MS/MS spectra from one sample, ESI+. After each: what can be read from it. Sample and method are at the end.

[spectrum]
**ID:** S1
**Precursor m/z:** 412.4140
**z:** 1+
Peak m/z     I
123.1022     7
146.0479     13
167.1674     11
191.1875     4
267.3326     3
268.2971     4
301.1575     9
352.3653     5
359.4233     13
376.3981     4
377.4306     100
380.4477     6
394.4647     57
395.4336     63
Ion formula C26H54NO2+; adduct and structure open. This scan alone may not settle the call. Some main peaks are unassigned, so the spectrum may be mixed. Elutes at 49.1 min.

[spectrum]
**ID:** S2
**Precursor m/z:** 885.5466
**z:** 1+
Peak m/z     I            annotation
269.2466     2
283.0024     11
284.1082     3
339.3072     4
343.3526     2
601.6910     2
602.7826     3
603.6017     6
624.6862     7
625.5928     100          C43H77O2+
800.5475     10
853.7793     3
867.6093     5
Tentatively the lipid PI 38:5 (C47H81O13P, [M+H]+). Another ion of the same compound would help confirm this. (p = 0.59). Elutes at 49.1 min.

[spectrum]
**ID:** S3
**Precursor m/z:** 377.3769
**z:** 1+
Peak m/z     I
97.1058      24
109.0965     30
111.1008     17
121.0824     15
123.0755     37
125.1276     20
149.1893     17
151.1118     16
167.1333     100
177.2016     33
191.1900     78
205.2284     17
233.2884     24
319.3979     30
Tentative composition C26H49O+. This scan alone may not settle the call. Elutes at 49.3 min.

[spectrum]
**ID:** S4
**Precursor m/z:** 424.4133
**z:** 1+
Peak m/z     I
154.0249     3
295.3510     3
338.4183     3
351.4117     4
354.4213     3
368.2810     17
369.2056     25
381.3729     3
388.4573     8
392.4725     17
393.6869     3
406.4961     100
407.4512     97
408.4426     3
Ion formula C27H54NO2+; adduct and structure open. This scan alone may not settle the call. Some main peaks are unassigned, so the spectrum may be mixed. Elutes at 49.4 min.

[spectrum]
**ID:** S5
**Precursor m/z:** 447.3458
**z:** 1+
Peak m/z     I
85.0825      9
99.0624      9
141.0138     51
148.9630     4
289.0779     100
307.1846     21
Tentative composition C28H47O4+. This scan alone may not settle the call. Some main peaks are unassigned, so the spectrum may be mixed. Elutes at 49.4 min.

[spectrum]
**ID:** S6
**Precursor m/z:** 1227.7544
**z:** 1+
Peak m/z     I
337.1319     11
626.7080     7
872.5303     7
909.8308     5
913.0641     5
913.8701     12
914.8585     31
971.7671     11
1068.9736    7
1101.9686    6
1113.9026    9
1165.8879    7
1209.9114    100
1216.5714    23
Tentative composition C60H111N2O23+. Another ion of the same compound would help confirm this. Some main peaks are unassigned, so the spectrum may be mixed. Elutes at 49.5 min.

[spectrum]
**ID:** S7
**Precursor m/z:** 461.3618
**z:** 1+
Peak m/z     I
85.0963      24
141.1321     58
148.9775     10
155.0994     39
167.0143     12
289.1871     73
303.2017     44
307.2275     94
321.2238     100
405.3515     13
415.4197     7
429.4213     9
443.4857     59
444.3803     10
Ion formula C29H49O4+; adduct and structure open. This scan alone may not settle the call. Some main peaks are unassigned, so the spectrum may be mixed. Elutes at 49.6 min.

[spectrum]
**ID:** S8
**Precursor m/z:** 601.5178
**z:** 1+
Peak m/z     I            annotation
91.0541      14           C7H7+
93.0698      45           C7H9+
95.0855      100          C7H11+
97.1011      30           C7H13+
107.0854     38           C8H11+
109.1010     72           C8H13+
111.1165     13           C8H15+
121.1009     50           C9H13+
123.1167     33           C9H15+
135.1165     33           C10H15+
137.1321     12           C10H17+
149.1320     17           C11H17+
163.1478     22           C12H19+
601.5175     99           precursor
Likely formula C39H70O5 ([M+H-H2O]+, ion C39H69O4+). (p = 0.82). Elutes at 49.7 min.

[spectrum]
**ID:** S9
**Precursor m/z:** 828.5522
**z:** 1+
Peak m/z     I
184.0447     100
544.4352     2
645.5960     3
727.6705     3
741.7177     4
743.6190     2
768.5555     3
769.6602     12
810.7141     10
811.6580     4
Tentative composition C48H79NO8P+. Elutes at 49.8 min.

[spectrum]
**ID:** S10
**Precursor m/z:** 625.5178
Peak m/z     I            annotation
91.0540      20           C7H7+
93.0696      17           C7H9+
95.0853      35           C7H11+
97.1009      13           C7H13+
105.0696     15           C8H9+
109.1008     20           C8H13+
117.0695     14           C9H9+
119.0851     19           C9H11+
121.1007     14           C9H13+
131.0850     19           C10H11+
133.1007     13           C10H13+
339.2879     20           C21H39O3+
341.3036     91           C21H41O3+
625.5161     100          precursor
Tentative composition C41H69O4+. Likely class: Glycerolipids. (p = 0.57). Elutes at 49.9 min.

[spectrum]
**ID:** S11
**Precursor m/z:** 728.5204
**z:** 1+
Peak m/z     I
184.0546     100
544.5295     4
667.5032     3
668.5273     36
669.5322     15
Tentative composition C40H75NO8P+. This scan alone may not settle the call. Some main peaks are unassigned, so the spectrum may be mixed. Elutes at 50.0 min.

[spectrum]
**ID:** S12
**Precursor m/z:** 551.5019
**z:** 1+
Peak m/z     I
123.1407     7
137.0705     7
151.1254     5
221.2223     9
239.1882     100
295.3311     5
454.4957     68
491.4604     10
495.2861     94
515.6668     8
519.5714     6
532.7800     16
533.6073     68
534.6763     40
Ion formula C35H67O4+; adduct and structure open. This scan alone may not settle the call. Elutes at 50.1 min.

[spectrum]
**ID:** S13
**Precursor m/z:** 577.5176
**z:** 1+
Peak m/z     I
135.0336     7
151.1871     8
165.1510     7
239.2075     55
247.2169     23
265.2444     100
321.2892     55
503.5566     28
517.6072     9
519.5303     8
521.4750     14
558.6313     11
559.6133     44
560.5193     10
Tentative composition C37H69O4+. This scan alone may not settle the call. Elutes at 50.3 min.

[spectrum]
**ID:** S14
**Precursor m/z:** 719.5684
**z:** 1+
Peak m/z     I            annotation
184.0404     100          C11H6NO2+
184.8604     5
701.6619     30
Tentatively the lipid SM 34:1;O3 (C39H79N2O7P, [M+H]+). This scan alone may not settle the call. (p = 0.69). Elutes at 50.4 min.

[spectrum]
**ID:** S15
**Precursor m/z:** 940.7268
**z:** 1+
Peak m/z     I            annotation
227.1996     97           C14H27O2+
255.2310     29           C16H31O2+
283.2624     100          C18H35O2+
Tentatively CCCCCCCCCCCCCCCC(=O)OCCOCCOCCOCCOCCOCCOCCOCCOCCOCCOCCOC(=O)CCCCCCCCCCC or a related isomer (C50H98O14, [M+NH4]+). (p = 0.52). Elutes at 50.5 min.
Ranked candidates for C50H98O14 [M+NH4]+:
- CCCCCCCCCCCCCCCC(=O)OCCOCCOCCOCCOCCOCCOCCOCCOCCOCCOCCOC(=O)CCCCCCCCCCC, p=37%
- other, p=63%

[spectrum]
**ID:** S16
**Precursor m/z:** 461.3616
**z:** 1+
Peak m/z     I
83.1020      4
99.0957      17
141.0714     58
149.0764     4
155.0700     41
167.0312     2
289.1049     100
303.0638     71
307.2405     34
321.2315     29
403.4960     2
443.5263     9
Tentative composition C29H49O4+. This scan alone may not settle the call. Some main peaks are unassigned, so the spectrum may be mixed. Elutes at 50.6 min.

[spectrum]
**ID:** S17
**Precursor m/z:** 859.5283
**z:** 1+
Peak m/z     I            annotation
282.9816     100          C5H9NaO10P+
577.5771     47
599.5814     45
617.5900     7            C41H77O3+
Likely formula C43H81O13P ([M+Na]+, ion C43H81NaO13P+). This scan alone may not settle the call. (p = 0.79). Elutes at 50.6 min.

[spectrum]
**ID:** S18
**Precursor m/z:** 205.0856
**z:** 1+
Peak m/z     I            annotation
107.0852     24           C8H11+ loss of C4H2O3
121.1006     43           C9H13+ loss of C3O3
135.0801     56           C9H11O+ loss of C3H2O2
135.1162     50
149.0594     32           C9H9O2+ loss of C3H4O
149.0955     30           C10H13O+ loss of C2O2
149.1318     57
159.0802     30           C11H11O+ loss of CH2O2
159.1161     34
163.0750     22           C10H11O2+ loss of C2H2O
163.1115     32
177.0902     54           C11H13O2+ loss of CO
187.1106     54
205.0863     100          precursor
Tentative composition C12H13O3+. (p = 0.62). Elutes at 50.7 min.
Ranked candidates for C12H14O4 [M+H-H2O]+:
- 4-(4-ethoxyphenyl)-4-oxobutanoic acid, CCOc1ccc(C(=O)CCC(=O)O)cc1, p=17%
- other, p=83%

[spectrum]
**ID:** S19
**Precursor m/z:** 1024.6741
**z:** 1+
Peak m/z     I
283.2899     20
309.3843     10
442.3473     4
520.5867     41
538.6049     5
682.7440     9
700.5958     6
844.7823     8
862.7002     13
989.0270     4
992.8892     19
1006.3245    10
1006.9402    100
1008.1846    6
Tentative composition C52H98NO18+. Another ion of the same compound would help confirm this. Some main peaks are unassigned, so the spectrum may be mixed. Elutes at 50.8 min.

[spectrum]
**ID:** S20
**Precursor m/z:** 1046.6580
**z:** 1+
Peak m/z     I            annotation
347.0941     2
365.1045     1
509.1462     2
527.1569     3
722.5530     3            C40H77NNaO8+
884.6049     58           C46H87NNaO13+ loss of C6H10O5
885.6089     20
1046.6580    100          precursor
Tentatively iGb3Cer d18:1/16:0, CCCCCCCCCCCCCC=CC(O)C(COC1OC(CO)C(OC2OC(CO)C(O)C(OC3OC(CO)C(O)C(O)C3O)C2O)C(O)C1O)NC(=O)CCCCCCCCCCCCCCC or a related isomer (C52H97NO18, [M+Na]+). Likely class: Sphingolipids. (p = 0.53). Elutes at 50.9 min.
Ranked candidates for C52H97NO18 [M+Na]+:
- iGb3Cer d18:1/16:0, CCCCCCCCCCCCCC=CC(O)C(COC1OC(CO)C(OC2OC(CO)C(O)C(OC3OC(CO)C(O)C(O)C3O)C2O)C(O)C1O)NC(=O)CCCCCCCCCCCCCCC, p=7%
- CCCCCCCCCCCCCC=CC(O)C(COC1OC(CO)C(OC2OC(CO)C(OC3OC(CO)C(O)C(O)C3O)C(O)C2O)C(O)C1O)NC(=O)CCCCCCCCCCCCCCC, p=7%
- CCCCCCCCCCCCC=CC(O)C(COC1OC(CO)C(OC2OC(CO)C(OC3OC(CO)C(O)C(O)C3O)C(O)C2O)C(O)C1O)NC(=O)CCCCCCCCCCCCCCCC, p=4%
- CCCCCCCCCCCCCCC=CC(O)C(COC1OC(CO)C(OC2OC(CO)C(OC3OC(CO)C(O)C(O)C3O)C(O)C2O)C(O)C1O)NC(=O)CCCCCCCCCCCCCC, p=3%
- other, p=79%

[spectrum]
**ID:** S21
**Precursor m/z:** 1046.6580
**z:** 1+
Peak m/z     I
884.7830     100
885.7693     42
Ion formula C52H97NNaO18+; adduct and structure open. This scan alone may not settle the call. Elutes at 50.9 min.

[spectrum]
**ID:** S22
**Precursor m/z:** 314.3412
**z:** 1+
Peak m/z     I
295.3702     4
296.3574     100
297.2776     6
Tentative composition C20H44NO+. This scan alone may not settle the call. Elutes at 51.0 min.

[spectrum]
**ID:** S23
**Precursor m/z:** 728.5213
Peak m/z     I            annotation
184.0224     100          C7H6NO5+
184.8031     3
544.5110     6
545.6344     2
667.5070     3
668.5571     39
669.5344     13
710.6042     3
711.7128     3
Tentatively the lipid PC 32:3 (C40H74NO8P, [M+H]+). This scan alone may not settle the call. (p = 0.64). Elutes at 51.1 min.

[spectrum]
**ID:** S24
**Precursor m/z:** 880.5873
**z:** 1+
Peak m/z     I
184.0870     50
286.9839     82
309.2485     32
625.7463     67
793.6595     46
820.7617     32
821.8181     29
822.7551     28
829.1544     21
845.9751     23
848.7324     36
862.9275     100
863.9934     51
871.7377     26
Tentative composition C45H87NO13P+. Some main peaks are unassigned, so the spectrum may be mixed. Elutes at 51.2 min.

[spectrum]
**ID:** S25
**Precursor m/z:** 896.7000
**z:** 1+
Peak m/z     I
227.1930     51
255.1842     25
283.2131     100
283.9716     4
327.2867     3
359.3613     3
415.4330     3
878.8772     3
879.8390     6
Tentative composition C48H98NO13+. This scan alone may not settle the call. (p = 0.78). Elutes at 51.3 min.

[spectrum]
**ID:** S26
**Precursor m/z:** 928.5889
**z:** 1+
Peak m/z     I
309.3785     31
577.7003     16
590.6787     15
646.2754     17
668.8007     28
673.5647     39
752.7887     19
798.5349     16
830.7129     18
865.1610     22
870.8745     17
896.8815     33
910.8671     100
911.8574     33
Tentative composition C49H87NO13P+. Some main peaks are unassigned, so the spectrum may be mixed. Elutes at 51.3 min.

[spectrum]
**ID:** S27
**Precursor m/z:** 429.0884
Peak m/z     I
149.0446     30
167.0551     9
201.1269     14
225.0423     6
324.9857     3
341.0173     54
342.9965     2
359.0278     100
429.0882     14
Likely siloxane background ion. (p = 0.95). Elutes at 51.4 min.

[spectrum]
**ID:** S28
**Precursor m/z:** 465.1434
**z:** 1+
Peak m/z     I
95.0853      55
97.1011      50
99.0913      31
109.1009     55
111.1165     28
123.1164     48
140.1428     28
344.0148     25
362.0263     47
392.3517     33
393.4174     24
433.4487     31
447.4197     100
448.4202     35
Fragments with one fitting formula: 140.1428 C9H18N+, 123.1164 C9H15+, 111.1165 C8H15+, 109.1009 C8H13+, 99.0913 C5H11N2+, 97.1011 C7H13+, 95.0853 C7H11+. Elutes at 51.6 min.

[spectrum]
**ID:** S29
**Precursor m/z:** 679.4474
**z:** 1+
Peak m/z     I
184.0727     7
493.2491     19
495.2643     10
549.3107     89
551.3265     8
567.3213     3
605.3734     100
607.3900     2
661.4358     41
Ranked ion formulas (unconfirmed): C44H59N2O4+, score 0.12. Mass differences fit H2O to 661.4358. Elutes at 51.7 min.

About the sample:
Sample origin: Homo sapiens
Mass spectrometer: LTQ Orbitrap Velos
Study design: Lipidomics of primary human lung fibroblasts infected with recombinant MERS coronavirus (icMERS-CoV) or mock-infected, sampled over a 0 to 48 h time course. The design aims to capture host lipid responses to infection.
Material: primary lung fibroblasts
Time: 24 h
Method: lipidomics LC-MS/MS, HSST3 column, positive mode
Treatment: icMERS-CoV infection
Project: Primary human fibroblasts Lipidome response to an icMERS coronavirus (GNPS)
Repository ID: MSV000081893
